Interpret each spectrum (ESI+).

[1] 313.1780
77.0380 [17.6][C6H5+]  79.0558 [24.0]  85.0986 [13.4]  91.0538 [100.0][C7H7+]  93.0691 [25.1][C7H9+]  105.0702 [36.6][C8H9+]  107.0856 [50.3][C8H11+]  121.1023 [19.0]  123.1146 [14.5]  127.0313 [11.5]  133.0684 [12.3]  133.0988 [10.1]  136.1155 [23.2]  149.0968 [63.1][C10H13O+]  159.0112 [24.0]  175.1121 [18.7][C12H15O+]  185.0250 [44.4]  193.1637 [22.9]  209.1500 [12.3]  223.0747 [10.9]  246.0990 [13.7]  313.1804 [48.6][precursor]
ID: Best ion formula, uncertain: C20H25O3+. This scan alone may not settle the call. Estimated probability 0.80. Elutes at 211 s.

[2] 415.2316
79.0544 [13.6][C6H7+]  81.0698 [20.6][C6H9+]  89.0594 [29.6][C4H9O2+]  91.0540 [24.8][C7H7+]  93.0731 [7.1]  95.0818 [9.5]  105.0695 [12.6][C8H9+]  117.0694 [9.9][C9H9+]  119.0851 [20.3][C9H11+]  120.0905 [7.5]  129.0633 [7.0]  131.0839 [9.3]  133.0987 [25.9]  145.1012 [13.7][C11H13+]  175.1468 [64.2]  176.1514 [20.0]  199.1679 [100.0][C12H23O2+]  200.1722 [10.9]  215.1800 [13.4][C16H23+]  233.1837 [10.9]  413.2569 [29.7]  415.2330 [77.5][precursor]
ID: Best ion formula, uncertain: C21H35O8+. This scan alone may not settle the call. Estimated probability 0.80. Elutes at 225 s.

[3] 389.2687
119.0859 [3.9]  133.1003 [5.2][C10H13+]  143.0871 [4.1]  145.1006 [8.0][C11H13+]  147.1164 [19.9][C11H15+]  149.1315 [5.1][C11H17+]  159.1156 [4.9]  161.1324 [5.4][C12H17+]  197.1331 [5.3][C15H17+]  199.1487 [5.9][C15H19+]  211.1455 [4.7]  213.1643 [5.1][C16H21+]  243.1365 [3.9]  307.2400 [6.8][C23H31+ (CH6O4 lost)]  325.2523 [56.8][C23H33O+ (CH2O2 + H2O lost)]  326.2534 [13.9]  335.2369 [7.2][C24H31O+ (3 H2O lost)]  353.2479 [27.4][C24H33O2+ (2 H2O lost)]  354.2507 [10.1]  371.2573 [100.0][C24H35O3+ (H2O lost)]  372.2624 [24.4]  373.2630 [4.8]
ID: Tentatively 3,12-Diketocholanic acid, CC(CCC(=O)O)C1CCC2C3CCC4CC(=O)CCC4(C)C3CC(=O)C12C or a related isomer (C24H36O4, [M+H]+). Class: Steroids and steroid derivatives. Estimated probability 0.51. Elutes at 216 s.
Chance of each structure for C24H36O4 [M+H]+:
3,12-Diketocholanic acid, CC(CCC(=O)O)C1CCC2C3CCC4CC(=O)CCC4(C)C3CC(=O)C12C, p=32%
7,12-Dioxo-5beta-cholan-24-oic acid, CC(CCC(=O)O)C1CCC2C3C(=O)CC4CCCCC4(C)C3CC(=O)C12C, p=5%
not listed, p=63%

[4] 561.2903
91.0535 [4.1][C7H7+]  93.0698 [4.4][C7H9+]  95.0855 [4.2][C7H11+]  105.0680 [3.2]  107.0846 [6.0][C8H11+]  117.0701 [11.7][C9H9+]  119.0851 [7.7][C9H11+]  131.0844 [12.8][C10H11+]  133.0859 [4.4][C6H13O3+]  145.1013 [15.3][C11H13+]  147.1157 [4.9][C11H15+]  157.1016 [3.9]  159.1169 [8.7][C12H15+]  160.1215 [3.9]  173.1338 [4.9]  175.1479 [5.3][C13H19+]  201.1637 [100.0][C15H21+]  202.1668 [13.1]  241.1930 [4.4]  259.2046 [15.1][C18H27O+]  261.1844 [6.4][C17H25O2+]  319.2282 [5.7][C20H31O3+]
ID: Best ion formula, uncertain: C27H45O12+. This ion alone may not settle the call. Estimated probability 0.67. Elutes at 223 s.

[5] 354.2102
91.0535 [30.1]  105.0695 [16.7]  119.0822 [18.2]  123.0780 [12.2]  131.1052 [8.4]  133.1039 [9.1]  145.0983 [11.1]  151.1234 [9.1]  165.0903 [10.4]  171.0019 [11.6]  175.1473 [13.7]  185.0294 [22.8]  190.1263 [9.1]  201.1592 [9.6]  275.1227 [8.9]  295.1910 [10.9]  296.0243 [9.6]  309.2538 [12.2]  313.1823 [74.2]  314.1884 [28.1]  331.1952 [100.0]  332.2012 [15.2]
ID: By mass alone: 151.1234 C9H15N2+, 105.0695 C8H9+, 91.0535 C7H7+. Commonly read as 91.0535 (benzyl or tropylium), though other structures fit. No formula scored well. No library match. Elutes at 213 s.

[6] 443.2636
79.0544 [10.7][C6H7+]  81.0703 [20.0][C6H9+]  91.0536 [10.1][C7H7+]  93.0697 [19.6][C7H9+]  95.0852 [35.5][C7H11+]  105.0695 [11.0][C8H9+]  107.0851 [18.0][C8H11+]  109.1016 [21.8][C8H13+]  117.0909 [16.8][C6H13O2+]  119.0849 [35.0][C9H11+]  121.1013 [31.5][C9H13+]  133.1013 [27.9][C10H13+]  147.1160 [44.5][C11H15+]  161.1328 [14.9][C12H17+]  175.1381 [9.4]  203.1787 [100.0][C15H23+]  204.1847 [13.3]  263.2009 [15.5][C17H27O2+]  323.2247 [9.8]  337.2370 [9.3][C20H33O4+]  383.2423 [8.1][C21H35O6+ (C2H4O2 lost)]  441.2380 [8.4]
ID: Best ion formula, uncertain: C23H39O8+. Estimated probability 0.56. Elutes at 239 s.
Chance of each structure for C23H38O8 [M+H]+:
Cochliobolin E, CC(=O)OCC1C2C(COC3OC(CO)C(O)C(O)C3O)=C(C)C1(C)CCC2C(C)C, p=11%
not listed, p=89%

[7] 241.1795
79.0551 [18.4][C6H7+]  81.0707 [70.2][C6H9+]  83.0834 [9.4]  85.0638 [7.9][C5H9O+]  87.0806 [31.9][C5H11O+]  95.0886 [8.2]  97.0978 [8.2]  99.0818 [19.1]  101.0953 [8.9][C6H13O+]  107.0833 [7.1]  111.0786 [11.0]  121.0979 [15.8]  123.1167 [17.9][C9H15+]  141.0911 [6.9][C8H13O2+]  143.0712 [12.2][C7H11O3+ (C7H14 lost)]  163.1507 [100.0]  164.1505 [10.5]  169.0814 [7.7]  181.1238 [9.2]  181.1595 [28.3][C12H21O+ (C2H4O2 lost)]  182.1594 [18.9]  182.1962 [8.2]
ID: Composition C14H25O3+; not identified further. This scan alone may not settle the call. Estimated probability 0.92. Elutes at 215 s.

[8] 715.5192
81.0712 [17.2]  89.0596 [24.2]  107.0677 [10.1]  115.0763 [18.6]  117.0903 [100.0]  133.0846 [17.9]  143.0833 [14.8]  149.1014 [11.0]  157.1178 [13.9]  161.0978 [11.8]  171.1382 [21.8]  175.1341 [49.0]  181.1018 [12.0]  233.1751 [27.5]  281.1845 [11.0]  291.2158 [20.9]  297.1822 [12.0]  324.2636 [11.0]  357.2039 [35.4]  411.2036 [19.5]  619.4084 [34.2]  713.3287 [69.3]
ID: Tentatively PPG (12), CC(O)COC(C)COC(C)COC(C)COC(C)COC(C)COC(C)COC(C)COC(C)COC(C)COC(C)COC(C)CO or a related isomer (C36H74O13, [M+H]+). Elutes at 211 s.

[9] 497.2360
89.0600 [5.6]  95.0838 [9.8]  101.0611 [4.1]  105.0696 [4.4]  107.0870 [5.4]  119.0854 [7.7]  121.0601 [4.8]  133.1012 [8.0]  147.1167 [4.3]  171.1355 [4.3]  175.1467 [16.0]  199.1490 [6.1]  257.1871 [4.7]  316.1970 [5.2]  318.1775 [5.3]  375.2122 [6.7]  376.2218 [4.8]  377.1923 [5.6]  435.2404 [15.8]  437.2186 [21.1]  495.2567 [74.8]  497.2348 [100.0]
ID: Best ion formula, uncertain: C23H38NaO10+. This ion alone may not settle the call. Elutes at 215 s.

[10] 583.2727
89.0599 [4.9][C4H9O2+]  93.0677 [3.6]  95.0838 [4.1]  107.0847 [5.0][C8H11+]  117.0687 [7.0][C9H9+]  119.0859 [6.0][C9H11+]  121.0995 [3.6]  131.0847 [4.8][C10H11+]  133.0847 [4.1]  133.1000 [4.2][C10H13+]  145.0993 [9.1]  173.1312 [3.4][C13H17+]  177.1161 [3.3]  199.1685 [4.4][C12H23O2+]  201.1648 [12.0][C15H21+]  227.1803 [4.3][C17H23+]  285.2186 [4.5][C18H30NaO+]  343.1869 [5.0][C19H28NaO4+]  403.2115 [5.3]  523.2535 [7.7]  581.2966 [39.1]  583.2739 [100.0][precursor]
ID: Best ion formula, uncertain: C27H44NaO12+. This scan alone may not settle the call. Estimated probability 0.74. Elutes at 226 s.

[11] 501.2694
81.0710 [2.8]  91.0531 [2.8]  95.0855 [5.5][C7H11+]  107.0847 [6.6][C8H11+]  117.0700 [10.0][C9H9+]  119.0857 [4.6][C9H11+]  121.1028 [2.9]  129.0677 [2.4]  131.0847 [7.2][C10H11+]  133.1009 [3.5]  145.1007 [18.6][C11H13+]  159.1159 [5.5][C12H15+]  171.1377 [2.5]  173.1333 [4.8][C13H17+]  199.1362 [4.6]  199.1696 [5.4][C12H23O2+]  201.1633 [100.0][C15H21+]  202.1665 [14.7]  203.1712 [3.0]  219.1725 [3.6]  259.2025 [2.8]  261.1830 [3.1]
ID: Best ion formula, uncertain: C25H41O10+. Estimated probability 0.88. Elutes at 225 s.

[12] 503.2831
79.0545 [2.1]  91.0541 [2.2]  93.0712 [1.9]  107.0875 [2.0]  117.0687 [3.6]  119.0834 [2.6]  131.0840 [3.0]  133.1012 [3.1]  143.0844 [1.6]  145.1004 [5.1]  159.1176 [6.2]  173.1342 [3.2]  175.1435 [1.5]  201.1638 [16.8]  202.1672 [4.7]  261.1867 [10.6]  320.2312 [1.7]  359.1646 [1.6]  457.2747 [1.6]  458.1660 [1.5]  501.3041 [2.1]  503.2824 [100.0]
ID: By mass alone: 159.1176 C12H15+, 145.1004 C11H13+, 133.1012 C10H13+, 91.0541 C7H7+, 79.0545 C6H7+. No formula scored well. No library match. Elutes at 219 s.

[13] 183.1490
74.9500 [2.3]  81.0681 [5.6]  85.0666 [16.2]  100.0762 [6.8][C5H10NO+ (C5H9N lost)]  129.0503 [6.6]  136.9476 [2.4]  155.9427 [3.6]  156.1383 [100.0][C9H18NO+ (HCN lost)]  157.1327 [2.1]  167.0800 [6.0]  183.1505 [29.7][precursor]
ID: Likely formula C10H18N2O ([M+H]+, ion C10H19N2O+). This scan alone may not settle the call. Estimated probability 0.91. Elutes at 219 s.

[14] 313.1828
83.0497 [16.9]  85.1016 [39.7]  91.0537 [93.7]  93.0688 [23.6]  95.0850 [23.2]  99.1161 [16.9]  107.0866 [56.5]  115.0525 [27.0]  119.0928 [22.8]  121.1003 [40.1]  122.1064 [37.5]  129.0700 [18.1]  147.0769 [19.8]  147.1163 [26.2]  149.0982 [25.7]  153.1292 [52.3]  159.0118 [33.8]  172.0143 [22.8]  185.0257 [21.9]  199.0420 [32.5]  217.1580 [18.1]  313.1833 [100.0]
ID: Best ion formula, uncertain: C17H29O3S+. This scan alone may not settle the call. Elutes at 212 s.

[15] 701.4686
89.0594 [8.3][C4H9O2+]  133.0854 [11.1][C6H13O3+]  177.1117 [5.5][C8H17O4+]  199.1692 [100.0][C12H23O2+]  200.1727 [11.6]  331.2475 [2.2]
ID: Tentatively CCCCCCCCCC(=O)OCCOCCOCCOCCOCCOCCOCCOCCOCCOCCOCCOCCO (C34H68O14, [M+H]+). Class: Fatty Acyls. Estimated probability 0.68. Elutes at 228 s.
Chance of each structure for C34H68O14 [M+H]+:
CCCCCCCCCC(=O)OCCOCCOCCOCCOCCOCCOCCOCCOCCOCCOCCOCCO, p=68%
not listed, p=32%

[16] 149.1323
79.0522 [7.3]  81.0707 [17.2][C6H9+ (C5H8 lost)]  91.0519 [11.6]  93.0683 [20.2]  107.0861 [60.6][C8H11+ (C3H6 lost)]  120.0842 [9.3]  121.0994 [6.6]  129.0651 [8.1]  131.1011 [3.5]  149.1321 [100.0][precursor]
ID: Best ion formula, uncertain: C11H17+. Possibly formed in the source. Estimated probability 0.89. Elutes at 212 s.

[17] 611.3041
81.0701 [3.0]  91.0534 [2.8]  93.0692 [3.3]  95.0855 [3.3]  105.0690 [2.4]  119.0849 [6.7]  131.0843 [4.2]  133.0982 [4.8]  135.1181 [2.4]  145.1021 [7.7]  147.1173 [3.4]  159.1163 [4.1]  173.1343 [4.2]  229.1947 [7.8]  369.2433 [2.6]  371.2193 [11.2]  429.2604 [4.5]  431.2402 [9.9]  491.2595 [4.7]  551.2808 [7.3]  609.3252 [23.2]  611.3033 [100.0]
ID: Mass differences fit C2H4O2 to 551.2808, C6H12O6 to 431.2402. By mass alone: 159.1163 C12H15+, 147.1173 C11H15+, 145.1021 C11H13+, 119.0849 C9H11+, 95.0855 C7H11+, 93.0692 C7H9+, 81.0701 C6H9+. No formula scored well. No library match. Elutes at 244 s.

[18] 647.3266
89.0577 [23.8]  93.0698 [26.9][C7H9+]  95.0865 [46.9][C7H11+]  119.0841 [36.2]  129.0698 [37.4][C10H9+]  130.0773 [25.1][C10H10+•]  131.0850 [22.6][C10H11+]  133.1002 [23.2][C10H13+]  143.0819 [28.1]  145.1022 [50.3]  157.1000 [38.8][C12H13+]  171.1167 [39.8][C13H15+]  185.1316 [54.9][C14H17+]  227.1800 [64.3][C17H23+]  228.1816 [29.2]  267.2178 [25.7]  285.2198 [72.5][C20H29O+]  287.1984 [100.0]  345.2365 [34.5]  347.2220 [42.0][C21H31O4+]  405.2655 [31.5][C24H37O5+]  465.2826 [25.2][C26H41O7+]
ID: Best ion formula, uncertain: C31H51O14+. This ion alone may not settle the call. Estimated probability 0.56. Elutes at 225 s.

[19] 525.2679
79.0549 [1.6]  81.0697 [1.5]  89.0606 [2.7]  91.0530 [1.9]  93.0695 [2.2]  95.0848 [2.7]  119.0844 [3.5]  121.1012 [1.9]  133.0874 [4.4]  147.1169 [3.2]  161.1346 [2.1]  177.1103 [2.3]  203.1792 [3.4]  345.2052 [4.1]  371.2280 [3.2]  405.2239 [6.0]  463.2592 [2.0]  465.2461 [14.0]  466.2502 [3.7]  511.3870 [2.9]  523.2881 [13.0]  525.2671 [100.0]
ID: Mass differences fit C2H4O2 to 465.2461, C6H12O6 to 345.2052. By mass alone: 147.1169 C11H15+, 121.1012 C9H13+, 95.0848 C7H11+, 93.0695 C7H9+, 89.0606 C4H9O2+, 81.0697 C6H9+, 79.0549 C6H7+. Commonly read as 89.0606 (polyethylene glycol unit), though other structures fit. No formula scored well. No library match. Elutes at 240 s.

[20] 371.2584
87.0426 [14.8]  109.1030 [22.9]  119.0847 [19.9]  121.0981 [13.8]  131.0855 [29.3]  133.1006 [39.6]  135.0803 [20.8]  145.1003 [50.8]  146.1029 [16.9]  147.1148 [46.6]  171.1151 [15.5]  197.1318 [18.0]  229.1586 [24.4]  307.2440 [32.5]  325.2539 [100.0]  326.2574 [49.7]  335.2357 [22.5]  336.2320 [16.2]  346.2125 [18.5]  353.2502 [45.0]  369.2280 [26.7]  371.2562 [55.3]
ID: Composition C24H35O3+; not identified further. This scan alone may not settle the call. Elutes at 218 s.

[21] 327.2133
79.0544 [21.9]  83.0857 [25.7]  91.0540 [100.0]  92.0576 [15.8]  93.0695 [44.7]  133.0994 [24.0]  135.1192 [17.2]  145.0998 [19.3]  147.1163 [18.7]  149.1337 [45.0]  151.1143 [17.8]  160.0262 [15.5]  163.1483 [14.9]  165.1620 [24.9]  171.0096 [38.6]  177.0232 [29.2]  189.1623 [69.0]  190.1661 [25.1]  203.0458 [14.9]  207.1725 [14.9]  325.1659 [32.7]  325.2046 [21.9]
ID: By mass alone: 163.1483 C12H19+, 147.1163 C11H15+, 93.0695 C7H9+, 91.0540 C7H7+, 83.0857 C6H11+, 79.0544 C6H7+. Commonly read as 91.0540 (benzyl or tropylium), though other structures fit. No formula scored well. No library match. Elutes at 222 s.

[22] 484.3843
85.1025 [8.7]  87.0424 [7.4]  89.0600 [54.2][C4H9O2+]  133.0862 [63.9][C6H13O3+]  134.0917 [6.2]  141.1646 [8.1][C10H21+]  143.0350 [5.2]  171.0125 [5.4][C3H7O8+]  177.1126 [44.1][C8H17O4+]  221.1370 [9.9][C10H21O5+]  227.2043 [4.8]  229.2159 [4.9][C14H29O2+]  239.1480 [8.5][C10H23O6+]  273.2431 [6.7]  283.1710 [5.7]  303.2307 [6.1]  309.1912 [5.9]  327.1990 [100.0][C14H31O8+]  328.2031 [10.0]  467.3565 [39.3][C24H51O8+ (NH3 lost)]  468.3625 [10.0]  484.3861 [10.4][precursor]
ID: Tentatively CCCCCCCCCCOCCOCCOCCOCCOCCOCCOCCO or a related isomer (C24H50O8, [M+NH4]+). Class: Organooxygen compounds. Estimated probability 0.56. Elutes at 241 s.
Chance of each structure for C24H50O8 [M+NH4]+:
CCCCCCCCCCOCCOCCOCCOCCOCCOCCOCCO, p=56%
CC(C)CCCCCCCOCCOCCOCCOCCOCCOCCOCCO, p=6%
not listed, p=38%

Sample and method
Mass spectrometer: maXis
Study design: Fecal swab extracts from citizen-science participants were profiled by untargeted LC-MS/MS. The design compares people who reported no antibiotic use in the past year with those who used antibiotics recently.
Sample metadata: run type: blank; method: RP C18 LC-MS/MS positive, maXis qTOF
Project: AMG 500 antibiotics 09222016
Tags: Fecal, American Gut, antibiotic
MassIVE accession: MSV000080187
